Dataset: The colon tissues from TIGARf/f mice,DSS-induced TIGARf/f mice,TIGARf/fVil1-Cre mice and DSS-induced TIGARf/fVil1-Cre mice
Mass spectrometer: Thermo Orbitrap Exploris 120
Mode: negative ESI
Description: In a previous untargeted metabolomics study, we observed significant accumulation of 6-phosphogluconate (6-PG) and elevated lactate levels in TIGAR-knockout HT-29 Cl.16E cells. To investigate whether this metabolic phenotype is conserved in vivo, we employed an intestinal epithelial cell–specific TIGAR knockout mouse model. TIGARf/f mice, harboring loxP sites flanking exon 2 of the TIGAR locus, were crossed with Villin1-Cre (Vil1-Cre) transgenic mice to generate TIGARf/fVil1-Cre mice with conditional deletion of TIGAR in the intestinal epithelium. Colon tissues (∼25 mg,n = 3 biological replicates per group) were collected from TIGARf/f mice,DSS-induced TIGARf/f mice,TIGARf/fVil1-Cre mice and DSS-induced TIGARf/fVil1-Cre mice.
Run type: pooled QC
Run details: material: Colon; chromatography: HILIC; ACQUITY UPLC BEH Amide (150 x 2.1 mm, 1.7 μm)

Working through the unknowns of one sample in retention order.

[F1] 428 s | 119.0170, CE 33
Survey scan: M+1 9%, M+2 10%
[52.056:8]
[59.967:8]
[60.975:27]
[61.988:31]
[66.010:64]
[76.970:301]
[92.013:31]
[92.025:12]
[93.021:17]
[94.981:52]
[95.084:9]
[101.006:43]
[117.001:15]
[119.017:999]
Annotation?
Likely inorganic or metal-containing ion. Confidence 0.80.

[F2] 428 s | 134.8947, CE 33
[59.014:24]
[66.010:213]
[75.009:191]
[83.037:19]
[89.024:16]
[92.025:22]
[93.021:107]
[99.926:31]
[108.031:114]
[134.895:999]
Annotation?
No formula scored well. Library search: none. The spectrum may be mixed.

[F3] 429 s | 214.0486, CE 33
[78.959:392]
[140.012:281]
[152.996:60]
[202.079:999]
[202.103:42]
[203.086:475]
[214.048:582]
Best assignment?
Composition C5H13NO6P-; not identified further. Much of the strong signal is not assigned to this ion.

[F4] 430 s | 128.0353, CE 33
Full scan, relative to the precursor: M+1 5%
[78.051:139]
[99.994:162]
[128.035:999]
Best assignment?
Composition C5H6NO3-; not identified further. This scan alone may not settle the call.

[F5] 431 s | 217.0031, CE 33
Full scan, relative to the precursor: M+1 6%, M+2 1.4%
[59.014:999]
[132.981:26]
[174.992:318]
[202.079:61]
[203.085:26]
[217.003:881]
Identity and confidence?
Precursor loses C2H2O to 174.992. Small ions: 59.014 C2H3O2-. No formula scored well. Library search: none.

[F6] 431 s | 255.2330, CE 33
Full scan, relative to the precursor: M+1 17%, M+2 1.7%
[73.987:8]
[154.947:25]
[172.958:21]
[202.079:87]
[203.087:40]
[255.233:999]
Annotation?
Ion C16H31O2-, likely [M-H]- of C16H32O2; structure open.

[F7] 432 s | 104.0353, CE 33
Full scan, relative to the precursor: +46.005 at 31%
[74.025:999] C2H4NO2-
[89.996:67]
[104.035:782] C3H6NO3- precursor
Which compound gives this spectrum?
Ion C3H6NO3-, likely [M-H]- of C3H7NO3; structure open. This scan alone may not settle the call. Confidence 0.90.
Candidates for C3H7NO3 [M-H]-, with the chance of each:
- SERINE, NC(CO)C(=O)O: 0.23
- other: 0.77

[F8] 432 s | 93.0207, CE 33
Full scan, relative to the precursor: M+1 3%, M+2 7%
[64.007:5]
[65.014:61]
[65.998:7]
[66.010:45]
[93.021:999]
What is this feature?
Ion C3HN4-, likely [M-H]- of C3H2N4; structure open.

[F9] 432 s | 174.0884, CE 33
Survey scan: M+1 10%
[55.902:61]
[82.975:59]
[84.110:49]
[88.041:69] C3H6NO2-
[131.083:999] C5H11N2O2-
[155.947:221]
[174.090:120] C6H12N3O3- precursor
What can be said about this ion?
[M-H]- of C6H13N3O3, probably Citrulline, NC(=O)NCCCC(N)C(=O)O. Class: Carboxylic acids and derivatives. Confidence 0.72.
Candidates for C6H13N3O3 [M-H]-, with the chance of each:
- Citrulline, NC(=O)NCCCC(N)C(=O)O: 0.72
- other: 0.28

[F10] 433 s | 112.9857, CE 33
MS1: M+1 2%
[68.996:999] CF3-
[84.993:33]
[112.986:313] C2F3O2- precursor
Identity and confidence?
Tentatively Trifluoroacetic acid, O=C(O)C(F)(F)F (C2HF3O2, [M-H]-). Class: Carboxylic acids and derivatives. Confidence 0.57.
Candidates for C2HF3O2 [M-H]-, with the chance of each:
- Trifluoroacetic acid, O=C(O)C(F)(F)F: 0.57
- other: 0.43

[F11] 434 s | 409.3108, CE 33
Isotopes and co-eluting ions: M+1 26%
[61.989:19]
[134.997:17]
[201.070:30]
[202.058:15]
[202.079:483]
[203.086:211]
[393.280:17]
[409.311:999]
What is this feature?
Ion C28H41O2-, likely [M-H]- of C28H42O2; structure open.

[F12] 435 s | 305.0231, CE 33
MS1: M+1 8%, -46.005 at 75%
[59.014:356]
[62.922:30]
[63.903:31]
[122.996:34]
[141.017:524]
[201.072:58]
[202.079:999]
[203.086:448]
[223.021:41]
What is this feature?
Probably not a sample metabolite as such: salt cluster ion, C8H12O8Na3-. Confidence 0.97.

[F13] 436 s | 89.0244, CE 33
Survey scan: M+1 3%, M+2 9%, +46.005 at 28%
[53.035:17]
[59.014:16] C2H3O2-
[71.013:15] C3H3O2-
[89.024:999] C3H5O3- precursor
Identity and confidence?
Ion C3H5O3-, likely [M-H]- of C3H6O3; structure open. Confidence 0.89.
Candidates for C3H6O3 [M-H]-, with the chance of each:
- 2-(hydroxymethyl)oxiran-2-ol, OCC1(O)CO1: 0.28
- Glyceraldehyde, O=CC(O)CO: 0.13
- 3-(hydroxymethyl)oxiran-2-ol, OCC1OC1O: 0.11
- Dihydroxyacetone, O=C(CO)CO: 0.07
- other: 0.41

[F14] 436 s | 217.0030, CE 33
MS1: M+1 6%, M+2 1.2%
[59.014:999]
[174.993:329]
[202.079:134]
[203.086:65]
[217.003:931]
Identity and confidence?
Precursor loses C2H2O to 174.993. Small ions: 59.014 C2H3O2-. Ranked ion formulas (unconfirmed): C4H11O6P2- (score 0.18, explains 73%). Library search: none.

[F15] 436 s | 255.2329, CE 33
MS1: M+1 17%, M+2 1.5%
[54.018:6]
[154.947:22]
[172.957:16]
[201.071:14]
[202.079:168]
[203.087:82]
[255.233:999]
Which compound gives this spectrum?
Ion C16H31O2-, likely [M-H]- of C16H32O2; structure open.

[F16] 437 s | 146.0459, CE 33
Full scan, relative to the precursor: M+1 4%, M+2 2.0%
[59.014:21]
[61.988:329]
[85.030:999] C4H5O2-
[102.056:149] C4H8NO2-
[128.035:48] C5H6NO3-
[146.046:586] C5H8NO4- precursor
Which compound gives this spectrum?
Composition C5H8NO4-; not identified further. Class: Carboxylic acids and derivatives. This scan alone may not settle the call. Confidence 0.98.

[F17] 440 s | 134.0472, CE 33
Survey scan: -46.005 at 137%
[51.984:24]
[66.010:197]
[75.009:52]
[93.020:35]
[107.024:170]
[107.036:117] C4H3N4-
[134.047:999] C5H4N5- precursor
Identity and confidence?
Composition C5H4N5-; not identified further. This scan alone may not settle the call. Confidence 0.98.

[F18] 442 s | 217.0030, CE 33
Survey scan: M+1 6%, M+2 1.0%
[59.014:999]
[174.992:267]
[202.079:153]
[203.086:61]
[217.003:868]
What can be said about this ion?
Precursor loses C2H2O to 174.992. Small ions: 59.014 C2H3O2-. No formula scored well. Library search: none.

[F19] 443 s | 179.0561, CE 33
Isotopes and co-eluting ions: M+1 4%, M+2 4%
[75.877:119]
[87.009:527] C3H3O3-
[125.121:110]
[161.046:332] C6H9O5-
[179.056:999] C6H11O6- precursor
Identity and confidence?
Ion C6H11O6-, likely [M-H]- of C6H12O6; structure open. Confidence 0.80.
Candidates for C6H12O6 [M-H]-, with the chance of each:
- myo-Inositol, OC1C(O)C(O)C(O)C(O)C1O: 0.30
- other: 0.70
